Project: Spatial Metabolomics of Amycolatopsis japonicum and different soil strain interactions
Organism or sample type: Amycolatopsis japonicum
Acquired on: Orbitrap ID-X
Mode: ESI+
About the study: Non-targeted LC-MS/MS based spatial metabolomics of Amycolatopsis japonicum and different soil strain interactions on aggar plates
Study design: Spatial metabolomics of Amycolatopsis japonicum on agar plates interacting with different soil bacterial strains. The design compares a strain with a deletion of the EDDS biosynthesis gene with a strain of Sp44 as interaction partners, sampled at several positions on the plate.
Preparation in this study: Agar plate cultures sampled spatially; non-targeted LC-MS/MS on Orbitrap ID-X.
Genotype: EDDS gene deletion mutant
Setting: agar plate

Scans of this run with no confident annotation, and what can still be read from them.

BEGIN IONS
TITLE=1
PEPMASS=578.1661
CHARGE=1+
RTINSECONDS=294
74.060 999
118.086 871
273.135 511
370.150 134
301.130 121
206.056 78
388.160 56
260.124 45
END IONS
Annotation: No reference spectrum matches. No confident formula. Small ions: 118.086 C5H12NO2+, 74.060 C3H8NO+.

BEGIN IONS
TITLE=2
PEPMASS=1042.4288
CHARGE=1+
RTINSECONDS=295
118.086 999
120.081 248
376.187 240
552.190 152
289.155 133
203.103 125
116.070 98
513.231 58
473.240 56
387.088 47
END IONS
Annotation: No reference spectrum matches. No confident formula. Small ions: 120.081 C8H10N+, 118.086 C5H12NO2+, 116.070 C5H10NO2+. Often a marker: 120.081 (phenylalanine immonium); isomers are possible.

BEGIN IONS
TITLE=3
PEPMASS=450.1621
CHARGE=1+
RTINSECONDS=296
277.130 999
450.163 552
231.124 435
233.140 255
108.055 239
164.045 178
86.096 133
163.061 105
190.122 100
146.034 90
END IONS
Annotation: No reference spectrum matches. Tentative formulas, best first: C19H24N5O8+ (score 0.35, explains 94%). Small ions: 146.034 C7H4N3O+, 108.055 C5H6N3+, 86.096 C5H12N+.

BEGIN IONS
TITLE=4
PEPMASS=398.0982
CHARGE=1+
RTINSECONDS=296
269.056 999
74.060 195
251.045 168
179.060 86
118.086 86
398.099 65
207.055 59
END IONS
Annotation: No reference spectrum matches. Tentative formulas, best first: C19H16N3O7+ (score 0.66, explains 95%). Top candidate: [M+H]+ of C19H15N3O7. If C19H16N3O7+: fragment formulas: 269.056 C14H9N2O4+, 207.055 C13H7N2O+, 179.060 C12H7N2+, 74.060 C3H8NO+. Precursor loses C5H7NO3 to 269.056.

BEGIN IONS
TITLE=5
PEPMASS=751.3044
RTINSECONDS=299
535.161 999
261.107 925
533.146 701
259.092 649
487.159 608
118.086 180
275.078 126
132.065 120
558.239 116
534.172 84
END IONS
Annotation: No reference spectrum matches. No confident formula. Small ions: 132.065 C5H10NO3+, 118.086 C5H12NO2+.

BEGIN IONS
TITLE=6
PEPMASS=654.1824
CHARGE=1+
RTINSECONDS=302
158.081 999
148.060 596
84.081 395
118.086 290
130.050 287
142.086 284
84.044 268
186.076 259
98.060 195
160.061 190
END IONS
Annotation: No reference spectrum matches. Tentative formulas, best first: C32H32NO14+ (score 0.76, explains 100%). If C32H32NO14+: assigned ions: 186.076 C8H12NO4+, 160.061 C6H10NO4+, 158.081 C7H12NO3+.

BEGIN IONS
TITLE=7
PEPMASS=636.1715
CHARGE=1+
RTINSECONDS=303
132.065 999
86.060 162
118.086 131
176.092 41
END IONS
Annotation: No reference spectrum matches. Tentative formulas, best first: C32H30NO13+ (score 0.62, explains 84%). If C32H30NO13+: fragments: 176.092 C7H14NO4+, 132.065 C5H10NO3+, 118.086 C5H12NO2+, 86.060 C4H8NO+.

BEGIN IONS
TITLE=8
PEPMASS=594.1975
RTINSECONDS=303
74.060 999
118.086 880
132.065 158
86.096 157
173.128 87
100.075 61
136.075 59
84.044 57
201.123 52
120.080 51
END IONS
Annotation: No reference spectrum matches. No confident formula. Small ions: 136.075 C8H10NO+, 132.065 C5H10NO3+, 120.080 C8H10N+, 118.086 C5H12NO2+, 100.075 C5H10NO+, 86.096 C5H12N+, 84.044 C4H6NO+, 74.060 C3H8NO+. Often a marker: 86.096 (leucine or isoleucine immonium); isomers are possible.

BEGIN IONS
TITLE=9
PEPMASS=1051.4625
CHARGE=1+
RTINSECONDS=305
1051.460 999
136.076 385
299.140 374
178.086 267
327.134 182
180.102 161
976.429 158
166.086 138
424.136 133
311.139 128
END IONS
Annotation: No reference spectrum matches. No confident formula. Precursor loses C2H5NO2 to 976.429. Small ions: 166.086 C9H12NO2+, 136.076 C8H10NO+. Often a marker: 136.076 (tyrosine immonium); isomers are possible.

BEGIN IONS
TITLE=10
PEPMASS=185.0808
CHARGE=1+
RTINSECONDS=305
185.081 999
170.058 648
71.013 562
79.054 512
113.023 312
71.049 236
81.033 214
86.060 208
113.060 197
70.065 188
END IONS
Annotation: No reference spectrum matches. No confident formula. Small ions: 113.060 C6H9O2+, 113.023 C5H5O3+, 81.033 C5H5O+, 79.054 C6H7+, 71.049 C4H7O+, 71.013 C3H3O2+.

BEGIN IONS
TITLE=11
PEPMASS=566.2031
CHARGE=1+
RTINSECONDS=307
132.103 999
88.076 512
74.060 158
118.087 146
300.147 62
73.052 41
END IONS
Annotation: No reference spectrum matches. No confident formula. Small ions: 88.076 C4H10NO+, 74.060 C3H8NO+.

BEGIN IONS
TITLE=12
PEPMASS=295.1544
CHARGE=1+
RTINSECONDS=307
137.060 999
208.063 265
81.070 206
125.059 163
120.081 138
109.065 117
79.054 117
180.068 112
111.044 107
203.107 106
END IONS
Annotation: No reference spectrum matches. Tentative formulas, best first: C16H23O5+ (score 0.45, explains 57%). Small ions: 125.059 C7H9O2+, 120.081 C8H10N+, 111.044 C6H7O2+, 109.065 C7H9O+, 81.070 C6H9+, 79.054 C6H7+.

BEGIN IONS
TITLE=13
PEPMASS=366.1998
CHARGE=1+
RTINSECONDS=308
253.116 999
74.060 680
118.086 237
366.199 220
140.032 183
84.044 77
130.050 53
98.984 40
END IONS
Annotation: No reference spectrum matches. No confident formula. Small ions: 130.050 C5H8NO3+, 118.086 C5H12NO2+, 84.044 C4H6NO+, 74.060 C3H8NO+.

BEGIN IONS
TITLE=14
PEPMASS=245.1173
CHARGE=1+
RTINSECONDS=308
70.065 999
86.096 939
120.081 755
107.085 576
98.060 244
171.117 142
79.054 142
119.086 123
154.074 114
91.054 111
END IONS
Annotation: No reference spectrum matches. No confident formula. Precursor loses C2H2O3 to 171.117. Small ions: 171.117 C13H15+, 120.081 C8H10N+, 119.086 C9H11+, 107.085 C8H11+, 98.060 C5H8NO+, 91.054 C7H7+, 86.096 C5H12N+, 79.054 C6H7+, 70.065 C4H8N+. Often a marker: 120.081 (phenylalanine immonium), 86.096 (leucine or isoleucine immonium), 70.065 (proline immonium); isomers are possible.

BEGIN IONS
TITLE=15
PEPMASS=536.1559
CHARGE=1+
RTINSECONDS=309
104.070 999 C4H10NO2+
74.060 165 C3H8NO+
118.086 125 C5H12NO2+
387.087 60 C23H15O6+ (loss of C5H11NO4)
415.082 60 C24H15O7+ (loss of C4H11NO3)
302.162 42
END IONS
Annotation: Ion formula probably C28H26NO10+. Another ion of the same compound would help confirm this. Estimated probability 0.54.

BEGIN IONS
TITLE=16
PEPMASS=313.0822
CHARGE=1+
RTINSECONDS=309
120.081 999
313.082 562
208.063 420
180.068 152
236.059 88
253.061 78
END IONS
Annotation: C16H13N2O5+; most likely C16H12N2O5 as [M+H]+. No structure assigned.

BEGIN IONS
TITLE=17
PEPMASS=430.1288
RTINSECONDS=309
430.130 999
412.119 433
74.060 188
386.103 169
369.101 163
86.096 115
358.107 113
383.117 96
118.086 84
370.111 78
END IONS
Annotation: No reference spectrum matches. No confident formula. Small ions: 118.086 C5H12NO2+, 86.096 C5H12N+, 74.060 C3H8NO+. Often a marker: 86.096 (leucine or isoleucine immonium); isomers are possible.

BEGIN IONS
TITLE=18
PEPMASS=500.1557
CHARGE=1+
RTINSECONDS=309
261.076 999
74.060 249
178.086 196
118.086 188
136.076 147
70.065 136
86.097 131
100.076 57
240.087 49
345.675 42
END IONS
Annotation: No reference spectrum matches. No confident formula. Small ions: 136.076 C8H10NO+, 118.086 C5H12NO2+, 100.076 C5H10NO+, 86.097 C5H12N+, 74.060 C3H8NO+, 70.065 C4H8N+.

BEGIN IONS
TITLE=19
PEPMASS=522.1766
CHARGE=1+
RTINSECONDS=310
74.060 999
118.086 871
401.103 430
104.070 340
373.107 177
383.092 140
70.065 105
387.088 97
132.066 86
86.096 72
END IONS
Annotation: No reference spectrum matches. No confident formula. Small ions: 132.066 C5H10NO3+, 118.086 C5H12NO2+, 104.070 C4H10NO2+, 86.096 C5H12N+, 74.060 C3H8NO+, 70.065 C4H8N+.

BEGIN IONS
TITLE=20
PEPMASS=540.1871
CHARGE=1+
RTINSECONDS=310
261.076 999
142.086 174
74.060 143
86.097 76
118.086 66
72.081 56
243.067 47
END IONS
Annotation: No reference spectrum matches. Tentative formulas, best first: C28H30NO10+ (score 0.87, explains 82%). Small ions: 142.086 C7H12NO2+, 118.086 C5H12NO2+, 86.097 C5H12N+, 74.060 C3H8NO+, 72.081 C4H10N+.

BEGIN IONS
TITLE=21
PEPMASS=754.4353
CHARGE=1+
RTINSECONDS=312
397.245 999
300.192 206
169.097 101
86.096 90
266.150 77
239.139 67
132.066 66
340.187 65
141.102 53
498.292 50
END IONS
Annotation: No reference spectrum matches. No confident formula. Small ions: 169.097 C8H13N2O2+, 141.102 C7H13N2O+, 132.066 C5H10NO3+, 86.096 C5H12N+.

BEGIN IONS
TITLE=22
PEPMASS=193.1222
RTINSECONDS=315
91.054 999 C7H7+ (loss of C5H10O2)
119.085 972 C9H11+ (loss of C3H6O2)
147.080 631 C10H11O+ (loss of C2H6O)
105.070 282 C8H9+ (loss of C4H8O2)
117.070 256 C9H9+ (loss of C3H8O2)
79.054 239 C6H7+ (loss of C6H10O2)
67.054 193 C5H7+ (loss of C7H10O2)
69.033 188 C4H5O+ (loss of C8H12O)
133.101 175 C10H13+ (loss of C2H4O2)
93.070 167 C7H9+ (loss of C5H8O2)
END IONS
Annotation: Ion formula probably C12H17O2+. This spectrum alone may not be enough to confirm it. Estimated probability 0.80.

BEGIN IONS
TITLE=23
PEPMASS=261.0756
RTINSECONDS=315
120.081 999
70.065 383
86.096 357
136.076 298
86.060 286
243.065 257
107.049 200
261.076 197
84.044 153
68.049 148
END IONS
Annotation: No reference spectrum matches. No confident formula. Precursor loses H2O to 243.065. Small ions: 107.049 C7H7O+, 86.096 C5H12N+, 86.060 C4H8NO+, 84.044 C4H6NO+, 70.065 C4H8N+, 68.049 C4H6N+. Often a marker: 86.096 (leucine or isoleucine immonium), 84.044 (glutamate or glutamine fragment), 70.065 (proline immonium); isomers are possible.

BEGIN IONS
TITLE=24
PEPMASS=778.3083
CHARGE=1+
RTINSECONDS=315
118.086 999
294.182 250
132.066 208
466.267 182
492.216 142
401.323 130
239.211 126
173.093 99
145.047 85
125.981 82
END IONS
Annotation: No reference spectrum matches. No confident formula. Small ions: 132.066 C5H10NO3+, 118.086 C5H12NO2+.

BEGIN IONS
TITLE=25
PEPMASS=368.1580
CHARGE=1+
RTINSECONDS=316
182.079 999 C7H13NNaO3+ (loss of C11H10N2O)
227.079 439 C11H12N2NaO2+ (loss of C7H11NO2)
368.159 242 precursor
181.074 129 C10H10N2Na+ (loss of C8H13NO4)
74.060 110 C3H8NO+
84.044 75 C4H6NO+
118.086 52 C5H12NO2+
END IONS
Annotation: C18H23N3NaO4+; most likely C18H23N3O4 as [M+Na]+. No structure assigned. Likely class: Carboxylic acids and derivatives. Estimated probability 0.87.
Structure candidates for C18H23N3O4 [M+Na]+, most likely first: CC(=O)NC(C(=O)NC(Cc1c[nH]c2ccccc12)C(=O)O)C(C)C (in silico), p=10% | other, p=90%

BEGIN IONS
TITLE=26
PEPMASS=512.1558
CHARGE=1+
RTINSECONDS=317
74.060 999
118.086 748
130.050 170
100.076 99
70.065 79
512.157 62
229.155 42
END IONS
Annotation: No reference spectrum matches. No confident formula. Small ions: 130.050 C5H8NO3+, 118.086 C5H12NO2+, 100.076 C5H10NO+, 74.060 C3H8NO+, 70.065 C4H8N+.

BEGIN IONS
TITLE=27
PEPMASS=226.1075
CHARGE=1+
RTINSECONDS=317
96.081 999 C6H10N+ (loss of C5H6O4)
134.096 991 C9H12N+ (loss of C2H4O4)
180.102 718 C10H14NO2+ (loss of CH2O2)
162.091 713 C10H12NO+ (loss of CH2O2 + H2O)
85.028 579 C4H5O2+ (loss of C7H11NO2)
208.097 399 C11H14NO3+ (loss of H2O)
95.073 301
226.108 298 precursor
120.081 294 C8H10N+ (loss of C3H6O4)
94.065 169 C6H8N+ (loss of C5H8O4)
END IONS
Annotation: Tentatively 2-(2,5-dimethylpyrrol-1-yl)pentanedioic acid, Cc1ccc(C)n1C(CCC(=O)O)C(=O)O or a related isomer (C11H15NO4, [M+H]+). Likely class: Carboxylic acids and derivatives. Estimated probability 0.51.
Structure candidates for C11H15NO4 [M+H]+, most likely first: 2-(2,5-dimethylpyrrol-1-yl)pentanedioic acid, Cc1ccc(C)n1C(CCC(=O)O)C(=O)O, p=30% | other, p=70%

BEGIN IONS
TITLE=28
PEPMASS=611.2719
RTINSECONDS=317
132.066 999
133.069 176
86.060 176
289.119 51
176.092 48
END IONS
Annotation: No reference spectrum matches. No confident formula. Small ions: 132.066 C5H10NO3+, 86.060 C4H8NO+.

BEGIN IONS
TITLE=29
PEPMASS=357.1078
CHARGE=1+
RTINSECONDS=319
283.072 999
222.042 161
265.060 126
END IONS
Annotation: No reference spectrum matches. Tentative formulas, best first: C18H17N2O6+ (score 0.44, explains 87%).

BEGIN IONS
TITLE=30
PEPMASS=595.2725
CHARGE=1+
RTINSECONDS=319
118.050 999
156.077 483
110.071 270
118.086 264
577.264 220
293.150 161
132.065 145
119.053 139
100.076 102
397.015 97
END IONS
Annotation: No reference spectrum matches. No confident formula. Small ions: 156.077 C6H10N3O2+, 132.065 C5H10NO3+, 118.086 C5H12NO2+, 118.050 C4H8NO3+, 110.071 C5H8N3+, 100.076 C5H10NO+. Often a marker: 110.071 (histidine immonium); isomers are possible.
